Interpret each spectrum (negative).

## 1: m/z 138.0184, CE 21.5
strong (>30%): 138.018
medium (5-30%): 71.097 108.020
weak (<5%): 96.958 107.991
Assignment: Likely inorganic or metal-containing ion. A better scan would help confirm this. Eluted at 405 s.

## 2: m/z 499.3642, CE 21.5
strong (>30%): 125.096 187.097 [C9H15O4-] 243.124 [C12H19O5-] 255.233 [C16H31O2-] 261.134 [C12H21O6-] 499.364 [precursor]
medium (5-30%): 50.935 139.938 158.974 200.178 269.820
Assignment: Composition C28H51O7-; not identified further. Class: Glycerolipids. Eluted at 407 s.

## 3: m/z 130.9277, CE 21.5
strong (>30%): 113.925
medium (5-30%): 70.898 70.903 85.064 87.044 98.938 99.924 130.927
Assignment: Likely inorganic or metal-containing ion. Eluted at 405 s.

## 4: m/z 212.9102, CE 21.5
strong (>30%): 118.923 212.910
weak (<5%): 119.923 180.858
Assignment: Likely inorganic or metal-containing ion. Eluted at 409 s.

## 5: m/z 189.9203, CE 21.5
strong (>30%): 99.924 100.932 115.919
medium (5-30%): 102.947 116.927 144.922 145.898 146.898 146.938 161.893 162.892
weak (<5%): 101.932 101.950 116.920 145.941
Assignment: Likely inorganic or metal-containing ion. Eluted at 403 s.

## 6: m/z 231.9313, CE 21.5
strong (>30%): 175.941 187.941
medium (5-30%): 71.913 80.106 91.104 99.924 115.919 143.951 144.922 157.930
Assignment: Likely inorganic or metal-containing ion. Eluted at 402 s.

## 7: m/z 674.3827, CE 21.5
strong (>30%): 247.170 [C16H23O2-]
medium (5-30%): 203.180 [C15H23-] 444.216 [C21H35NO7P-] 674.383 [precursor]
Assignment: Likely the lipid PE 32:8 (C37H58NO8P, [M-H]-). Eluted at 402 s.

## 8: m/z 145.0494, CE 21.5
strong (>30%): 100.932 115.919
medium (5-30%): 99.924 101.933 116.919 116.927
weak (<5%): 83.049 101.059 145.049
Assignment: Likely inorganic or metal-containing ion. The spectrum may be mixed. Eluted at 410 s.

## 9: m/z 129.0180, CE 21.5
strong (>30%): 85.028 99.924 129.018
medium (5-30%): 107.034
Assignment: Likely inorganic or metal-containing ion. A better scan would help confirm this. The spectrum may be mixed. Eluted at 409 s.

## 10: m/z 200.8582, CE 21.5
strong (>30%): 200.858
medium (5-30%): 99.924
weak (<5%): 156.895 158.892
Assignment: Likely inorganic or metal-containing ion. Eluted at 403 s.

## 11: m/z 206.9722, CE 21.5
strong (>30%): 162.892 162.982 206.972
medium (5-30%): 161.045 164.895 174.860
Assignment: Likely inorganic or metal-containing ion. The spectrum may be mixed. Eluted at 405 s.

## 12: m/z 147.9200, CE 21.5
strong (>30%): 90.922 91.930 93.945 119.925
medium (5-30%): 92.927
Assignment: Likely inorganic or metal-containing ion. Eluted at 406 s.

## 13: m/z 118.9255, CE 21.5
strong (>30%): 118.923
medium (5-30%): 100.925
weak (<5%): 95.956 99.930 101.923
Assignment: Likely inorganic or metal-containing ion. The spectrum may be mixed. Eluted at 406 s.

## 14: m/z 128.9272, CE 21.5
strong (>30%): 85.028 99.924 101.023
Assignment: Likely inorganic or metal-containing ion. A better scan would help confirm this. The spectrum may be mixed. Eluted at 407 s.

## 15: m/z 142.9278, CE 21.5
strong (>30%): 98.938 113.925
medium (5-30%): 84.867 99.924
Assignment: Likely inorganic or metal-containing ion. Eluted at 403 s.

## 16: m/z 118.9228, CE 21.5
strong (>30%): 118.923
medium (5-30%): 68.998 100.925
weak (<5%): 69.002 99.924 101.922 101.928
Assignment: Likely inorganic or metal-containing ion. A better scan would help confirm this. The spectrum may be mixed. Eluted at 409 s.

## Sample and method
Species: Solanum lycopersicum
Acquired on: Thermo Q Exactive Plus Orbitrap
Extract: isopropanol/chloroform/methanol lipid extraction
Material: roots
Method: C30 reversed phase, negative mode
Strain: Moneymaker
Treatment: hypoxia (48 h waterlogging)
Sample: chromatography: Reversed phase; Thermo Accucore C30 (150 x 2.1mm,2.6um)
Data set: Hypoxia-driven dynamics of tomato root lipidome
